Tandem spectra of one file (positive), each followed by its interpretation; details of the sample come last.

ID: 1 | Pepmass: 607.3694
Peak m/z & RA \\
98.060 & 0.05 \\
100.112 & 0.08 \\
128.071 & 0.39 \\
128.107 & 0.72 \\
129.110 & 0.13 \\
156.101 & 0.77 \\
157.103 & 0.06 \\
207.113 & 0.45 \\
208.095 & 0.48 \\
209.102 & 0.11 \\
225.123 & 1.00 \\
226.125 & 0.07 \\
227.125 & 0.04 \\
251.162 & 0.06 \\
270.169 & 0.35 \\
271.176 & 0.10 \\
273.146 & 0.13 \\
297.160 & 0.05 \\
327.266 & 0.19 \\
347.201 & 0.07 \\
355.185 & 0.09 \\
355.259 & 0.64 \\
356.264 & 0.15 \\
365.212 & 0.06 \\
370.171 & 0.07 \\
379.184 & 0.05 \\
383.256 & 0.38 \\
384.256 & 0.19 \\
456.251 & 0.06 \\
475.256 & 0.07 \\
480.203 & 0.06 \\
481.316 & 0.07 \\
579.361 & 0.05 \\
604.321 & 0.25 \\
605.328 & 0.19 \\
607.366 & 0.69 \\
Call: C31H51N4O8+; most likely C31H50N4O8 as [M+H]+. No structure assigned. Class: Peptidomimetics. Observed at 4.0 min.
Assigned peaks: 607.366 C31H51N4O8+ precursor; 384.256 C24H34NO3+; 355.259 C19H35N2O4+; 355.185 C17H27N2O6+; 297.160 C18H21N2O2+; 273.146 C12H21N2O5+; 270.169 C14H24NO4+; 225.123 C11H17N2O3+; 207.113 C11H15N2O2+; 156.101 C8H14NO2+; 128.107 C7H14NO+; 128.071 C6H10NO2+; 100.112 C6H14N+; 98.060 C5H8NO+

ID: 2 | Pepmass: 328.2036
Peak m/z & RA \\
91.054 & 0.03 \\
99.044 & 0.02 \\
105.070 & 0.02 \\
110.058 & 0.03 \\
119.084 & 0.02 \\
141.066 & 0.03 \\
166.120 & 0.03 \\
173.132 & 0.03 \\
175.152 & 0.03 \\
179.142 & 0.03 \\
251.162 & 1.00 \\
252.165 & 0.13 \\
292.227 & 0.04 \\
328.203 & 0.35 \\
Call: Formula candidates: C19H26N3O2+ (52% of fragment height). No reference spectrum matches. Observed at 4.0 min.

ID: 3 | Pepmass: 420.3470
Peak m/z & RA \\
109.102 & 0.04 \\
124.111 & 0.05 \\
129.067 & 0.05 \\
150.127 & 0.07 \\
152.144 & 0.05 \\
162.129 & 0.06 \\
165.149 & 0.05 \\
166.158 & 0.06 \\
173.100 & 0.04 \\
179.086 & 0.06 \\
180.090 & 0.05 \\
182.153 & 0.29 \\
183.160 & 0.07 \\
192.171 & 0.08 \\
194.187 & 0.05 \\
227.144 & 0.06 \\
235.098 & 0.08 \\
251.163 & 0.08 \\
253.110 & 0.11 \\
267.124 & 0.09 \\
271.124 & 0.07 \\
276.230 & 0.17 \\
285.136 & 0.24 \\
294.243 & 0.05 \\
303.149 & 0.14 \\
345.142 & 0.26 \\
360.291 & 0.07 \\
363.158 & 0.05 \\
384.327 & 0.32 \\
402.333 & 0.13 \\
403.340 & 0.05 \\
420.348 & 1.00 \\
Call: The ion is C26H46NO3+. Observed at 4.0 min.

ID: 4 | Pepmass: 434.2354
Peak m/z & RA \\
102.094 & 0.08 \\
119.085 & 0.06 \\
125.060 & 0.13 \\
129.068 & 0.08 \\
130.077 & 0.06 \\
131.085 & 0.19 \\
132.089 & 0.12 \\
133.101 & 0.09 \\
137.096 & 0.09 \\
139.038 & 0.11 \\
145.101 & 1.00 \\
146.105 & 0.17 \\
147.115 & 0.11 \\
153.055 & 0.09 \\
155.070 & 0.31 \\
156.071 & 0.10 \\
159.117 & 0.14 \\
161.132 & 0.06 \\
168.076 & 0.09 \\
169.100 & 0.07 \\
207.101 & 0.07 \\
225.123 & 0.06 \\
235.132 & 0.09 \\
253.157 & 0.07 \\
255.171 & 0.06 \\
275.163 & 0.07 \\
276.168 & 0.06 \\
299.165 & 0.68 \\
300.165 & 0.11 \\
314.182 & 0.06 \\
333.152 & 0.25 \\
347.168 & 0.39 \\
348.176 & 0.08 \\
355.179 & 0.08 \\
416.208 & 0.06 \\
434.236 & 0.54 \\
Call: Low-mass fragments fit 161.132 C12H17+, 159.117 C12H15+, 153.055 C8H9O3+, 145.101 C11H13+, 133.101 C10H13+, 131.085 C10H11+, 119.085 C9H11+. No formula scored well. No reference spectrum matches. Observed at 4.0 min.

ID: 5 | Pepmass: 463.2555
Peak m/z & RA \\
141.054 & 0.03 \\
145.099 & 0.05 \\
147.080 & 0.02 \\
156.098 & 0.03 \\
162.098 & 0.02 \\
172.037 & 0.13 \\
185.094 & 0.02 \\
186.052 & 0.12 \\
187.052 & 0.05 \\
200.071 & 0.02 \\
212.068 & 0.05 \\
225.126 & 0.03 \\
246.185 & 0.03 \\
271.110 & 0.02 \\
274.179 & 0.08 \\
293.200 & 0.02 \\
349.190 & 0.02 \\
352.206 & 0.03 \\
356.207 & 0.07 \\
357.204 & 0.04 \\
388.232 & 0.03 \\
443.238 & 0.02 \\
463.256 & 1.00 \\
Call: Ion formula probably C26H36N2NaO4+. A better scan would help confirm this. Observed at 4.0 min.
Assigned peaks: 463.256 C26H36N2NaO4+ precursor; 388.232 C20H33N2NaO4+•; 271.110 C18H16NaO+; 246.185 C16H24NO+; 212.068 C11H11NNaO2+; 200.071 C12H10NO2+; 186.052 C9H9NNaO2+; 185.094 C11H14NaO+; 172.037 C8H7NNaO2+; 147.080 C10H11O+; 141.054 C7H9O3+

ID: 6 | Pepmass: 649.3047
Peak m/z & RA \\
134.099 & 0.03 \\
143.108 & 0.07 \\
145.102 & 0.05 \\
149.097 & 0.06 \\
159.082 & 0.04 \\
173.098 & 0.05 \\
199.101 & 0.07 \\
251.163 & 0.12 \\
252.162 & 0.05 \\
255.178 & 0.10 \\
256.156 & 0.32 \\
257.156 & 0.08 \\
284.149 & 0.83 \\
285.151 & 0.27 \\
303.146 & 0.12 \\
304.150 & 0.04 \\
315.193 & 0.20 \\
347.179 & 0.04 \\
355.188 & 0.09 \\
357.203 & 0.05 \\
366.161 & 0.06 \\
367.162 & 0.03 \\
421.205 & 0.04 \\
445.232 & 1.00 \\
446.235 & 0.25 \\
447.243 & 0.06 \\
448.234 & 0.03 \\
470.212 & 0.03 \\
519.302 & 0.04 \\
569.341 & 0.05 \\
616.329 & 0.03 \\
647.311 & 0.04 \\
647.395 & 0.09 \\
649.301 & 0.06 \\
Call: C35H45N4O6S+; most likely C35H44N4O6S as [M+H]+. No structure assigned. Class: Carboxylic acids and derivatives. Observed at 4.1 min.
Assigned peaks: 649.301 C35H45N4O6S+ precursor; 315.193 C15H27N2O5+; 284.149 C14H22NO5+; 257.156 C14H25O2S+; 255.178 C15H27OS+; 252.162 C11H26NO3S+; 199.101 C8H15N4S+; 149.097 C10H13O+

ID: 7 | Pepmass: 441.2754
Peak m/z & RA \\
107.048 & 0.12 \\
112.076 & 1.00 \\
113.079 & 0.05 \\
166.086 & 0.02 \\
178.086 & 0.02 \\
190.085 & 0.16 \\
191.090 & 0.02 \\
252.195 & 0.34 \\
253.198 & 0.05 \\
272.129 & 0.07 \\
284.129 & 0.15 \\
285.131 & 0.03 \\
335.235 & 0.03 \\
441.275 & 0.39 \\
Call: Ion formula probably C26H37N2O4+. Observed at 4.1 min.
Assigned peaks: 441.275 C26H37N2O4+ precursor; 284.129 C17H18NO3+; 272.129 C16H18NO3+; 252.195 C15H26NO2+; 190.085 C11H12NO2+; 112.076 C6H10NO+; 107.048 C7H7O+

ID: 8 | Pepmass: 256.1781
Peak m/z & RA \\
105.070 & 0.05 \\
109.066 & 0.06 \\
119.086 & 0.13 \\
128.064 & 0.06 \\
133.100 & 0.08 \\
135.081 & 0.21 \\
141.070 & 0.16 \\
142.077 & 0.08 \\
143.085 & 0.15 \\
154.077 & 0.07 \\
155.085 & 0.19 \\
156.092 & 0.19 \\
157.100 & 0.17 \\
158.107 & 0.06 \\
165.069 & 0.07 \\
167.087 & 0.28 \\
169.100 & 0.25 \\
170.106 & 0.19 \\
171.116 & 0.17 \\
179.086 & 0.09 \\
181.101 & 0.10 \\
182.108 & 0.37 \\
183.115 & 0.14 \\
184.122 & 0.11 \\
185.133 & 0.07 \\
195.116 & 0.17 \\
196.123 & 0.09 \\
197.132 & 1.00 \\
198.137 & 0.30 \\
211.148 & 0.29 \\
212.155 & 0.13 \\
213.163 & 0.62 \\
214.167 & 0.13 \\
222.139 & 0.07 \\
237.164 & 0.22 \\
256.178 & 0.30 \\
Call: Low-mass fragments fit 119.086 C9H11+, 105.070 C8H9+. No formula scored well. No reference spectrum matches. Observed at 4.1 min.

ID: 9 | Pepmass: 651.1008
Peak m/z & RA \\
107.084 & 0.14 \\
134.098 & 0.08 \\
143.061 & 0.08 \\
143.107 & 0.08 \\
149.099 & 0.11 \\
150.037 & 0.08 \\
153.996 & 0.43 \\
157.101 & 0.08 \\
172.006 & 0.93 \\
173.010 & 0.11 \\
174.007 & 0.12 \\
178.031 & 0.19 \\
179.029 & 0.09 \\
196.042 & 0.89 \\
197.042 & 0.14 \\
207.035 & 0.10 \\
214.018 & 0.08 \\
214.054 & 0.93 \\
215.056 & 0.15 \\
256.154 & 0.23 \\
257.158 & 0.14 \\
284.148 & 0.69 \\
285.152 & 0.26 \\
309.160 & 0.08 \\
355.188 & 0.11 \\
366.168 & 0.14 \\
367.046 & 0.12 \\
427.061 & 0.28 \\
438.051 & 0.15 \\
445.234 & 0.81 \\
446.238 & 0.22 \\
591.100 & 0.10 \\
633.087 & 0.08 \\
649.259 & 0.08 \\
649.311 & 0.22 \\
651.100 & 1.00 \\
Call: Low-mass fragments fit 157.101 C12H13+, 143.107 C8H15O2+. Formula candidates: C27H22F3N4O10S+ (84% of fragment height). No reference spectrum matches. Observed at 4.1 min.

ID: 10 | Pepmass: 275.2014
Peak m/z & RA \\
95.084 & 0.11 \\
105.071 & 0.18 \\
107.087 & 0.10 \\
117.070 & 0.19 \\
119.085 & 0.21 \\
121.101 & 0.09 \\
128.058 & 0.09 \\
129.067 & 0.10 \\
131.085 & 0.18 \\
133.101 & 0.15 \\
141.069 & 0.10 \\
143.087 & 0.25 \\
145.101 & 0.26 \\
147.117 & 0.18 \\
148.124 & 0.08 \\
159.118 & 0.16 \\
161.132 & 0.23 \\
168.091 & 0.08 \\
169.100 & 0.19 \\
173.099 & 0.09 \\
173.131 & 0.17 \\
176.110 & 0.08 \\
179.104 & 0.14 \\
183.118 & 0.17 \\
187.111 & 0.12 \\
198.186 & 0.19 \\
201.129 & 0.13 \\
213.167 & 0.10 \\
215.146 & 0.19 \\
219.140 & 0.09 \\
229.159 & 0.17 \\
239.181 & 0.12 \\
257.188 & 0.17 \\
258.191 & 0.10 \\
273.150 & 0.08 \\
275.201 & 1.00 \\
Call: The ion is C18H27O2+. Observed at 4.1 min.

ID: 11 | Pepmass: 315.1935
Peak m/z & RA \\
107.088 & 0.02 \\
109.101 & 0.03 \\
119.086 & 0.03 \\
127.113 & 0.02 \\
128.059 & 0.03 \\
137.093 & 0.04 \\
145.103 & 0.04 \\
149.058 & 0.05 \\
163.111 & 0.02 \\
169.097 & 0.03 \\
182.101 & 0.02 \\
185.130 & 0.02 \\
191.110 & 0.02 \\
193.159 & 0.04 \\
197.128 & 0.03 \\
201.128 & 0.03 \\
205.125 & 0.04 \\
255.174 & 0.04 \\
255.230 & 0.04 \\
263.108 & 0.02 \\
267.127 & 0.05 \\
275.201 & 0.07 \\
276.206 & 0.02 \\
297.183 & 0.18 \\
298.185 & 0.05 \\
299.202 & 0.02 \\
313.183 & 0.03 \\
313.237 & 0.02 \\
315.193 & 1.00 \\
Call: Ion formula probably C18H28NaO3+. Observed at 4.2 min.
Assigned peaks: 315.193 C18H28NaO3+ precursor; 297.183 C18H26NaO2+; 275.201 C18H27O2+; 255.174 C18H23O+; 201.128 C14H17O+; 193.159 C13H21O+; 163.111 C11H15O+; 149.058 C7H10NaO2+; 137.093 C7H14NaO+; 119.086 C9H11+; 109.101 C8H13+
Structure candidates for C18H28O3 [M+Na]+, most likely first: FA 18:4+1O, CCC=CCC1C(=O)C=CC1CCCCCCCC(=O)O (0.13); not listed (0.87)

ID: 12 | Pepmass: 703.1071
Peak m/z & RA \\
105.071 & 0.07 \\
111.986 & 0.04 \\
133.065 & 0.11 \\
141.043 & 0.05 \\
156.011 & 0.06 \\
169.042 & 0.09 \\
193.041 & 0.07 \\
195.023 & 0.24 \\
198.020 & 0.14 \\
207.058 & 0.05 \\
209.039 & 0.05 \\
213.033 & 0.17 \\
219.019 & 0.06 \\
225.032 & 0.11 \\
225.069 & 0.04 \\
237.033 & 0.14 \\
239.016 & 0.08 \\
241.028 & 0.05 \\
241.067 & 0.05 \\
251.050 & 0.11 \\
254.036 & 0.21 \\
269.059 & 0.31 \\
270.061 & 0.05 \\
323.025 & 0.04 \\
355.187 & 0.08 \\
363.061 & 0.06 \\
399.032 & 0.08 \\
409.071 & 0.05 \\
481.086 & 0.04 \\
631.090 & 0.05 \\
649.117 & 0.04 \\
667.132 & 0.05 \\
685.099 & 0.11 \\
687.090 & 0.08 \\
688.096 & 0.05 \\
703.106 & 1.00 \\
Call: Mass differences fit HCl to 667.132. Low-mass fragments fit 105.071 C8H9+. No formula scored well. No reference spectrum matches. Observed at 4.2 min.

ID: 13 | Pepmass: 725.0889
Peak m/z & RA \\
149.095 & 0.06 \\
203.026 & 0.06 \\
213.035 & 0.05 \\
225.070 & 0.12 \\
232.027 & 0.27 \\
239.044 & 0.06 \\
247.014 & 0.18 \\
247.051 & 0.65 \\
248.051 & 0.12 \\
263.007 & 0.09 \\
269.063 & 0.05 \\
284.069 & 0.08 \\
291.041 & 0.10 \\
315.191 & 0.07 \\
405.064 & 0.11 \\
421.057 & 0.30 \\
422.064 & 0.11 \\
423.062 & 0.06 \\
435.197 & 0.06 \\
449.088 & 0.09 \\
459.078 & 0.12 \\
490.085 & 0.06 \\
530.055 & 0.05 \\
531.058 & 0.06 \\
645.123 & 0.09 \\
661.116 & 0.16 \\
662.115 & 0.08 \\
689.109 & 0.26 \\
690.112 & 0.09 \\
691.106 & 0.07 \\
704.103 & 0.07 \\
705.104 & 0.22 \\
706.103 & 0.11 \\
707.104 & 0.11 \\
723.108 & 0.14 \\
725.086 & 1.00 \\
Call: Mass differences fit HCl to 689.109, HPO3 to 645.123. No formula scored well. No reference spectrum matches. Observed at 4.2 min.

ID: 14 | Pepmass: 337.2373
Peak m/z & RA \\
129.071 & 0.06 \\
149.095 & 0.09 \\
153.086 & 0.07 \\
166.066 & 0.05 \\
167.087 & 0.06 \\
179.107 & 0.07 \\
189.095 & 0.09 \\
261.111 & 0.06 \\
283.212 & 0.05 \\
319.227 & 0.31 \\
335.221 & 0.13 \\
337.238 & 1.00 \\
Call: The ion is C20H33O4+. Observed at 4.3 min.

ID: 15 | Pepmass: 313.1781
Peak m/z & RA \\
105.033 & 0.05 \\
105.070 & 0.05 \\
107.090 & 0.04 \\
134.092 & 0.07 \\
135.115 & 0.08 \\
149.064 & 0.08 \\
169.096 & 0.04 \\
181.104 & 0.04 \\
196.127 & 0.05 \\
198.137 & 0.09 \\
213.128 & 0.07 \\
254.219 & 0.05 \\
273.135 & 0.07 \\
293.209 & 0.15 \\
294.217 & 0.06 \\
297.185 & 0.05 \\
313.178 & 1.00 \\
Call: Ion formula probably C18H26NaO3+. A better scan would help confirm this. Observed at 4.4 min.

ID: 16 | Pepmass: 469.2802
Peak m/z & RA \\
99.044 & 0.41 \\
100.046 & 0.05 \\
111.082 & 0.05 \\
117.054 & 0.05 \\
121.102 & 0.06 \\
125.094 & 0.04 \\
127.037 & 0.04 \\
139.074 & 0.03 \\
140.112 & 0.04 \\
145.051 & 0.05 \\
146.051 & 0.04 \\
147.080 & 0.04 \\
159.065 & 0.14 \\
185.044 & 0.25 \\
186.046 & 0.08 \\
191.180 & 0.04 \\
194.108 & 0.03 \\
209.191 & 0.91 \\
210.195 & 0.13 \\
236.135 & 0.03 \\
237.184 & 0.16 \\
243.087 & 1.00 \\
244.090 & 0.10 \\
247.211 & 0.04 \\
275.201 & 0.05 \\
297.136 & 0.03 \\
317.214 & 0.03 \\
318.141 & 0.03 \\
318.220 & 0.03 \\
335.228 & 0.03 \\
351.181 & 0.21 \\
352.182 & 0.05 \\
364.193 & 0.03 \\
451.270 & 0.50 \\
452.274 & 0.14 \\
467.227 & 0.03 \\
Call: Mass differences fit H2O to 451.270. Formula candidates: C25H41O8+ (82% of fragment height). If right, neutral C25H40O8, [M+H]+. Assuming C25H41O8+: peaks explained: 451.270 C25H39O7+, 351.181 C19H27O6+, 275.201 C18H27O2+, 243.087 C11H15O6+, 237.184 C15H25O2+, 209.191 C14H25O+, 185.044 C8H9O5+, 159.065 C7H11O4+, 121.102 C9H13+, 117.054 C5H9O3+, 99.044 C5H7O2+. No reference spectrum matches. Observed at 4.4 min.

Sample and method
Species: Cyanobacteria
MS platform: maXis
Study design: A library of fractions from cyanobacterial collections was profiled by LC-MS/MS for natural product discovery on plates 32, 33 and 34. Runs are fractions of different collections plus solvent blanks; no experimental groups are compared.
Title: Cyanobacteria Plate 32 33 34
Accession: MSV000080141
